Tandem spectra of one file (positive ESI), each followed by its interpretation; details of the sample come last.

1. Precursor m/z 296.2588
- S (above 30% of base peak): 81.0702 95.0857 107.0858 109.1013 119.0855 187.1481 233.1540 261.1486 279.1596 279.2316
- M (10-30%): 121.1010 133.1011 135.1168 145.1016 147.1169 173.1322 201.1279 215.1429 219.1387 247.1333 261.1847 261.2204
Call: Ion formula probably C18H34NO2+. Eluted at 8.6 min.

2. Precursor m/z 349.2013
- S (above 30% of base peak): 95.0857 [C7H11+] 107.0857 [C8H11+] 109.1013 [C8H13+] 119.0856 [C9H11+] 121.1014 [C9H13+] 133.1012 145.1012 149.0964 [C10H13O+] 151.0759 [C9H11O2+] 157.1015 [C12H13+] 159.1174 [C12H15+] 171.1166 [C13H15+] 203.1067 [C13H15O2+] 231.1386 [C15H19O2+] 257.1541 [C17H21O2+ (C3H8O3 lost)] 271.1691 [C18H23O2+ (C2H6O3 lost)] 285.1853 [C19H25O2+ (CH2O2 + H2O lost)] 289.1801 [C18H25O3+ (C2H4O2 lost)] 313.1796 [C20H25O3+ (2 H2O lost)] 331.1907 [C20H27O4+ (H2O lost)] 332.1937 349.2006 [C20H29O5+ precursor]
Call: Likely formula C20H28O5 ([M+H]+, ion C20H29O5+). (p = 0.83). Eluted at 8.8 min.

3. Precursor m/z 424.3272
- S (above 30% of base peak): 81.0701 [C6H9+] 89.0598 [C4H9O2+] 93.0700 [C7H9+] 95.0857 [C7H11+] 107.0855 [C8H11+] 119.0856 [C9H11+] 121.1013 [C9H13+] 133.0862 133.1013 163.1481 [C12H19+] 181.1588 [C12H21O+] 195.1221 [C8H19O5+] 225.1847 [C14H25O2+] 243.1959 329.1750 331.2483 [C18H35O5+ (C3H11NO2 lost)] 357.1693 361.2014 375.1798 389.1896 389.2341 407.2084
Call: Likely formula C21H42O7 ([M+NH4]+, ion C21H46NO7+). A better scan would help confirm this. (p = 0.91). Eluted at 9.0 min.
Possible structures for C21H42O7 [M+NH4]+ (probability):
  C=CCOCC(C)OCC(C)OCC(C)OCC(C)OCC(C)OCC(C)O, p=0.26
  other, p=0.74

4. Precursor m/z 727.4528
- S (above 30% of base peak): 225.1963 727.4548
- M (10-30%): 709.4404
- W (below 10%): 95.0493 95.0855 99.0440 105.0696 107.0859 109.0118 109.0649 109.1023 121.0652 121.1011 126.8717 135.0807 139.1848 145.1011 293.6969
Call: Low-mass fragments fit 121.1011 C9H13+, 121.0652 C8H9O+, 109.0649 C7H9O+, 107.0859 C8H11+, 105.0696 C8H9+, 99.0440 C5H7O2+, 95.0855 C7H11+, 95.0493 C6H7O+. Formula: undetermined. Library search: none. Eluted at 8.4 min.

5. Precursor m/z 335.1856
- S (above 30% of base peak): 95.0857 [C7H11+] 107.0857 [C8H11+] 119.0857 [C9H11+] 121.1014 [C9H13+] 133.1012 135.0806 145.1014 151.1120 [C10H15O+] 155.1066 [C9H15O2+] 171.1169 [C13H15+] 197.1330 [C15H17+] 199.1122 [C14H15O+] 257.1542 [C17H21O2+ (C2H6O3 lost)] 272.1727 275.1642 [C17H23O3+ (C2H4O2 lost)] 285.1488 [C18H21O3+ (CH6O2 lost)] 300.1679 303.1593 [C18H23O4+ (CH4O lost)] 317.1752 [C19H25O4+ (H2O lost)] 317.2116 318.1785 335.1862 [C19H27O5+ precursor]
Call: Ion formula C19H27O5+; adduct and structure open. (p = 0.96). Eluted at 9.0 min.

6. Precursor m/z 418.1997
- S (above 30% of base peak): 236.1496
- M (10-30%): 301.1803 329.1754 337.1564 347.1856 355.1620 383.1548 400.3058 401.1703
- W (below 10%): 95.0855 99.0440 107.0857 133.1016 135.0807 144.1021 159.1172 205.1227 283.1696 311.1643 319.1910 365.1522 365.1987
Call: Low-mass fragments fit 159.1172 C12H15+, 144.1021 C7H14NO2+, 107.0857 C8H11+, 99.0440 C5H7O2+, 95.0855 C7H11+. Formula candidates: C19H33NO7P+ (77% of fragment height). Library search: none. Eluted at 8.9 min.

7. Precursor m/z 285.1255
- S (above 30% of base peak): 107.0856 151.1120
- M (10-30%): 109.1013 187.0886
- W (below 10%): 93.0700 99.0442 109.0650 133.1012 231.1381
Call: Formula candidates: C14H22O4P+ (76% of fragment height); C15H22ClO3+ (80% of fragment height). If right, neutral C14H21O4P, [M+H]+. If C14H22O4P+: fragments: 151.1120 C10H15O+, 109.1013 C8H13+, 109.0650 C7H9O+, 107.0856 C8H11+, 93.0700 C7H9+. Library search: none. Eluted at 8.6 min.

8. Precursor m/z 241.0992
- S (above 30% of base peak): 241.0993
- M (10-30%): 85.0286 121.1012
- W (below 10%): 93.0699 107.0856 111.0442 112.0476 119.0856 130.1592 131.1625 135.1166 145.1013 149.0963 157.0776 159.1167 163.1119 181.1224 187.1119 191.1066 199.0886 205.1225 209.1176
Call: Neutral losses: HCl to 205.1225. Formula candidates: C13H18ClO2+ (85% of fragment height); C12H18O3P+ (80% of fragment height). If C13H18ClO2+: peaks explained: 205.1225 C13H17O2+, 199.0886 C11H16ClO+, 191.1066 C12H15O2+, 187.1119 C13H15O+, 181.1224 C11H17O2+, 163.1119 C11H15O+, 159.1167 C12H15+, 157.0776 C9H14Cl+, 149.0963 C10H13O+, 135.1166 C10H15+, 121.1012 C9H13+, 119.0856 C9H11+, 111.0442 C6H7O2+, 107.0856 C8H11+, 93.0699 C7H9+, 85.0286 C4H5O2+. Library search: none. Eluted at 8.6 min.

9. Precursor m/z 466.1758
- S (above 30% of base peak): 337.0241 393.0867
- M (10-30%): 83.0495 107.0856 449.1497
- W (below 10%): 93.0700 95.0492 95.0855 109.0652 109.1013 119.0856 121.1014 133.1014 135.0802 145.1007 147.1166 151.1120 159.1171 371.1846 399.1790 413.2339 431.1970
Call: Neutral losses: NH3 to 449.1497. Formula candidates: C28H24N3O4+ (84% of fragment height). If right, neutral C28H23N3O4, [M+H]+. If C28H24N3O4+: assigned ions: 449.1497 C28H21N2O4+, 393.0867 C24H13N2O4+, 159.1171 C12H15+, 151.1120 C10H15O+, 147.1166 C11H15+, 121.1014 C9H13+, 119.0856 C9H11+, 109.1013 C8H13+, 109.0652 C7H9O+, 107.0856 C8H11+, 95.0855 C7H11+, 95.0492 C6H7O+, 93.0700 C7H9+, 83.0495 C5H7O+. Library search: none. Eluted at 8.9 min.

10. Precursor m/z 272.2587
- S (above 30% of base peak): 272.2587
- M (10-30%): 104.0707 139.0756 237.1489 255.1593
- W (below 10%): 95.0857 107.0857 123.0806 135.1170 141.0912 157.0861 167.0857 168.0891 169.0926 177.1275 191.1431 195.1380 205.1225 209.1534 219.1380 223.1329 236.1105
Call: Ion formula probably C16H34NO2+. A better scan would help confirm this. Eluted at 8.8 min.

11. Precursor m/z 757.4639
- S (above 30% of base peak): 757.4644 [C42H65N2O10+ precursor]
- M (10-30%): 679.4329 [C40H59N2O7+ (C2H6O3 lost)] 697.4427 [C40H61N2O8+ (C2H4O2 lost)]
- W (below 10%): 79.0546 [C6H7+] 81.0701 [C6H9+] 93.0699 [C7H9+] 95.0494 [C6H7O+] 98.0966 [C6H12N+] 105.0697 [C8H9+] 110.0967 [C7H12N+] 112.1124 [C7H14N+] 123.0803 [C8H11O+] 135.0808 147.0806 [C10H11O+] 159.0807 [C11H11O+] 248.2014 [C16H26NO+] 643.4113 [C40H55N2O5+] 661.4268 721.4385 739.4549 [C42H63N2O9+ (H2O lost)]
Call: Likely formula C42H64N2O10 ([M+H]+, ion C42H65N2O10+). (p = 0.71). Eluted at 8.9 min.
Possible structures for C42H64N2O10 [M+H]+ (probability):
  CNCCNCC1(O)C2OC(=O)C=C2C2C(CC3(O)C2(C)CCC2C3(O)CC3CC(C(C)C4CCCC4)CCC4C(O)CCC2(C=O)C34OC(C)=O)C1O (in silico), p=0.05
  CNCCNCC1(O)C2OC(=O)C=C2C2C(CC3(OC(C)=O)C2(C)CCC2C3(O)CC3CC(C(C)C4CCCC4)CCC4C(O)CCC2(C=O)C34O)C1O (in silico), p=0.03
  CNCCNCC1(O)C2OC(=O)C=C2C2C(CC3(O)C2(C)CCC2C3(O)CC3CC(C(C)C4CCCC4)CCC4C(OC(C)=O)CCC2(C=O)C34O)C1O (in silico), p=0.03
  other, p=0.89

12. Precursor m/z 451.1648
- S (above 30% of base peak): 175.0157 [C6H8O4P+] 331.1308 377.0912 [C15H23O7P2+ (C4H10O lost)] 387.1928 395.1021 [C15H25O8P2+ (C4H8 lost)] 433.1537 [C19H31O7P2+ (H2O lost)] 451.1581
- M (10-30%): 83.0493 [C5H7O+] 93.0702 [C7H9+] 107.0857 [C8H11+] 117.0100 119.0857 [C9H11+] 121.1013 [C9H13+] 123.0803 [C8H11O+] 147.0202 [C5H8O3P+] 165.0314 [C5H10O4P+] 181.0261 [C5H10O5P+] 275.0679
- W (below 10%): 95.0493 [C6H7O+] 95.0857 [C7H11+] 109.0650 [C7H9O+] 321.0286 [C11H15O7P2+]
Call: Ion formula probably C19H33O8P2+. (p = 0.61). Eluted at 8.8 min.

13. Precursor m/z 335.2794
- S (above 30% of base peak): 83.0858 [C6H11+] 97.1014 [C7H13+]
- M (10-30%): 81.0702 [C6H9+] 95.0857 [C7H11+] 107.0857 [C8H11+] 133.1012 257.1539 303.1591 317.1750
- W (below 10%): 93.0699 [C7H9+] 103.0755 [C5H11O2+] 119.0859 [C9H11+] 145.1013 157.1015 159.1171 [C12H15+] 161.0962 171.1171 197.1325 243.1385 285.1485 299.1644 317.2117
Call: Likely formula C18H38O5 ([M+H]+, ion C18H39O5+). (p = 0.87). Eluted at 8.5 min.

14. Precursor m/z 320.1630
- S (above 30% of base peak): 165.0912 [C10H13O2+] 203.1434 [C14H19O+] 221.1537 [C14H21O2+ (CH6ClNO2 lost)] 231.1383 249.1488 267.1596 303.1596
- M (10-30%): 107.0857 [C8H11+] 119.0857 [C9H11+] 135.0806 147.0806 [C10H11O+] 185.1327 [C14H17+] 193.0863 211.0963 257.1539 285.1496 [C15H24ClNO2+•] 303.1335
- W (below 10%): 121.1013 [C9H13+] 133.1014 171.1168 [C13H15+] 175.1483 [C13H19+] 213.1278
Call: Ion formula probably C15H27ClNO4+. (p = 0.75). Eluted at 8.5 min.

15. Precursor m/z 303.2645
- S (above 30% of base peak): 121.1013 [C9H13+] 221.1539 226.1805 [C13H24NO2+ (C3H11NO lost)]
- M (10-30%): 203.1434 231.1382 249.1488 258.2067 [C14H28NO3+ (C2H7N lost)] 259.1908
- W (below 10%): 81.0702 [C6H9+] 95.0855 [C7H11+] 107.0857 [C8H11+] 109.1013 [C8H13+] 145.1012 163.1485 [C12H19+] 173.1328 175.1483 [C13H19+] 180.1749 208.1695 [C13H22NO+ (C3H13NO2 lost)] 243.1384 257.1530 271.1334 285.1490
Call: Ion formula probably C16H35N2O3+. (p = 0.60). Eluted at 9.0 min.

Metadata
Source given for the study: Ocean Environmental Samples
Acquired on: Q Exactive
Method: Q Exactive
Title: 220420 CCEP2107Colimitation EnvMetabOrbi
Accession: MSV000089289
